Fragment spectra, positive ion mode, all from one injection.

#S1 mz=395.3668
peak_list = [(395.3675,100,"C29H47+ (precursor)"),(81.0700,79,"C6H9+"),(145.1011,77,"C11H13+"),(159.1169,69,"C12H15+"),(133.1011,53),(95.0855,44,"C7H11+"),(147.1167,43,"C11H15+"),(57.0704,34,"C4H9+"),(71.0858,32,"C5H11+"),(109.1012,28,"C8H13+"),(69.0702,28,"C5H9+"),(105.0699,27,"C8H9+"),(107.0855,25,"C8H11+"),(85.1013,25,"C6H13+"),(173.1325,25,"C13H17+"),(97.1012,23,"C7H13+"),(83.0856,22,"C6H11+"),(131.0854,21,"C10H11+"),(93.0699,19,"C7H9+"),(123.1167,18,"C9H15+"),(111.1168,18,"C8H15+"),(161.1326,17,"C12H17+"),(67.0546,17,"C5H7+"),(121.1011,16),(119.0854,14,"C9H11+"),(199.1479,14,"C15H19+"),(157.1012,13,"C12H13+"),(213.1636,13,"C16H21+")]
Ion C29H47+, likely [M+H-2H2O]+ of C29H50O2; structure open. Class: Steroids and steroid derivatives. Observed at 376 s.

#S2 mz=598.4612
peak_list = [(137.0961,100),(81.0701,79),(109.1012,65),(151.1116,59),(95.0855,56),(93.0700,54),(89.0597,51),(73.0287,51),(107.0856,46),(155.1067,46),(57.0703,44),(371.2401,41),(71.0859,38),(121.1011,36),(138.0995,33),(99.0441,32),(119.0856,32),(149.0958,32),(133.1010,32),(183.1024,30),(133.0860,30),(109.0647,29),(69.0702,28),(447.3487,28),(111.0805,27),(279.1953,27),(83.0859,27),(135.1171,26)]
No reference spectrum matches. No confident formula. Fragments with one fitting formula: 135.1171 C10H15+, 119.0856 C9H11+, 111.0805 C7H11O+, 109.1012 C8H13+, 107.0856 C8H11+, 99.0441 C5H7O2+, 95.0855 C7H11+, 93.0700 C7H9+, 89.0597 C4H9O2+, 83.0859 C6H11+, 81.0701 C6H9+, 73.0287 C3H5O2+, 71.0859 C5H11+, 69.0702 C5H9+, 57.0703 C4H9+. Possible markers: 89.0597 (polyethylene glycol unit). Observed at 376 s.

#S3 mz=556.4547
peak_list = [(87.0441,100,"C4H7O2+"),(81.0701,44,"C6H9+"),(209.1173,40,"C12H17O3+"),(191.1064,19,"C12H15O2+"),(167.1068,17,"C10H15O2+"),(59.0496,16,"C3H7O+"),(101.0598,16,"C5H9O2+"),(95.0854,13,"C7H11+"),(99.0442,13,"C5H7O2+"),(57.0704,12,"C4H9+"),(149.0964,11,"C10H13O+"),(163.1116,10,"C11H15O+"),(129.0547,10,"C6H9O3+"),(227.1271,9,"C12H19O4+"),(109.0648,8,"C7H9O+"),(109.1010,8,"C8H13+"),(121.1010,8),(71.0858,8,"C5H11+"),(107.0855,8,"C8H11+"),(93.0699,7,"C7H9+"),(127.0753,7,"C7H11O2+"),(83.0493,6,"C5H7O+"),(97.1011,6,"C7H13+"),(73.0286,6,"C3H5O2+"),(179.1063,6,"C11H15O2+"),(111.0804,6,"C7H11O+"),(145.1017,6,"C11H13+"),(85.1012,6,"C6H13+")]
Ion C32H62NO6+, likely [M+NH4]+ of C32H58O6; structure open. Observed at 377 s.

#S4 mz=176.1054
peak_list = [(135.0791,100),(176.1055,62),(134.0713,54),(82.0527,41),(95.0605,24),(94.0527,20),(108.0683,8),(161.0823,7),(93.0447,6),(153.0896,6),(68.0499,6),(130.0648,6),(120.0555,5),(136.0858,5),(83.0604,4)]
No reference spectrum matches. No confident formula. Fragments with one fitting formula: 134.0713 C7H8N3+, 130.0648 C9H8N+, 120.0555 C6H6N3+, 68.0499 C4H6N+. Observed at 377 s.

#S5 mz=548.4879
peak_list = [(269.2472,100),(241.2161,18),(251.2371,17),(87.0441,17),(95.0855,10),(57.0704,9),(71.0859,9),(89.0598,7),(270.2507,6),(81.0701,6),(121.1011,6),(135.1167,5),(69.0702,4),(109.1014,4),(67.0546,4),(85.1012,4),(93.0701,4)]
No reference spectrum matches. Tentative formulas, best first: C31H66NO6+ 0.60. If right, neutral C31H62O6, [M+NH4]+. Under C31H66NO6+: peaks explained: 269.2472 C17H33O2+, 251.2371 C17H31O+, 241.2161 C15H29O2+, 135.1167 C10H15+, 109.1014 C8H13+, 95.0855 C7H11+, 93.0701 C7H9+, 87.0441 C4H7O2+, 85.1012 C6H13+, 81.0701 C6H9+, 71.0859 C5H11+, 69.0702 C5H9+, 67.0546 C5H7+, 57.0704 C4H9+. Observed at 377 s.

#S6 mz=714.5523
peak_list = [(262.2527,100,"C18H32N+"),(59.0496,20,"C3H7O+"),(95.0856,15,"C7H11+"),(81.0700,14,"C6H9+"),(121.1014,11),(516.4769,10,"C34H62NO2+"),(133.1010,9),(93.0699,9,"C7H9+"),(107.0857,9,"C8H11+"),(125.0961,8),(119.0854,8,"C9H11+"),(109.1012,8,"C8H13+"),(97.1012,7,"C7H13+"),(87.0444,7,"C4H7O2+"),(250.2526,7,"C17H32N+"),(227.1281,7,"C12H19O4+"),(280.2629,7,"C18H34NO+"),(67.0545,6,"C5H7+"),(263.2564,6),(99.0443,6,"C5H7O2+"),(83.0857,6,"C6H11+"),(57.0704,6,"C4H9+"),(135.1168,6,"C10H15+"),(105.0697,5,"C8H9+"),(69.0702,5,"C5H9+"),(79.0543,5,"C6H7+"),(71.0859,5,"C5H11+"),(94.0652,5,"C6H8N+")]
A weak lead: HexCer 34:2;O3, C40H75NO9, [M+H]+. Observed at 378 s.

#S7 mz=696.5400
peak_list = [(119.0855,100,"C9H11+"),(262.2529,50,"C18H32N+"),(59.0496,32,"C3H7O+"),(95.0856,28,"C7H11+"),(81.0700,26,"C6H9+"),(99.0442,26,"C5H7O2+"),(183.1015,21,"C10H15O3+"),(93.0698,20,"C7H9+"),(149.0958,19,"C10H13O+"),(133.1011,19),(121.1012,18),(167.1068,18,"C10H15O2+"),(151.1113,17,"C10H15O+"),(107.0856,16,"C8H11+"),(95.0494,15,"C6H7O+"),(137.0959,15,"C9H13O+"),(109.1013,15,"C8H13+"),(109.0648,14,"C7H9O+"),(165.0915,14,"C10H13O2+"),(135.0802,13),(111.0804,12,"C7H11O+"),(127.0755,12,"C7H11O2+"),(87.0440,12,"C4H7O2+"),(97.0648,12,"C6H9O+"),(145.1007,11,"C11H13+"),(67.0547,11,"C5H7+"),(359.2225,11,"C22H31O4+"),(83.0491,11,"C5H7O+")]
Ion formula probably C40H74NO8+. This scan alone may not settle the call. Observed at 378 s.

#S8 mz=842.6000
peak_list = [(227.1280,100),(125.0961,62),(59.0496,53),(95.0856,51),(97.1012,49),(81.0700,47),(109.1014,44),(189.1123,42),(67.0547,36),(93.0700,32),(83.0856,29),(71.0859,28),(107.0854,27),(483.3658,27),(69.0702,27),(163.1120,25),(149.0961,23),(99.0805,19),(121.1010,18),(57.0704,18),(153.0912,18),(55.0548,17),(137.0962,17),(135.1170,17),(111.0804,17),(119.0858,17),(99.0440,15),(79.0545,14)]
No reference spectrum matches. No confident formula. Fragments with one fitting formula: 163.1120 C11H15O+, 137.0962 C9H13O+, 135.1170 C10H15+, 119.0858 C9H11+, 109.1014 C8H13+, 107.0854 C8H11+, 97.1012 C7H13+, 95.0856 C7H11+, 93.0700 C7H9+, 83.0856 C6H11+, 81.0700 C6H9+, 79.0545 C6H7+, 71.0859 C5H11+, 69.0702 C5H9+, 67.0547 C5H7+, 59.0496 C3H7O+, 57.0704 C4H9+, 55.0548 C4H7+. Observed at 378 s.

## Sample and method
Species: Homo sapiens
Instrument: Q Exactive
Study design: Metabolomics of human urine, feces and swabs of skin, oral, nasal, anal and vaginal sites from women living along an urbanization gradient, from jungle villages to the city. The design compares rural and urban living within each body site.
Run details: extract: ethanol-water (9:1); material: anal region; method: C18 positive ESI, Q Exactive; clinical group: healthy
Data set: Amerindians UrbanizationGradient
Keywords: feces, urine, skin, urban
Accession: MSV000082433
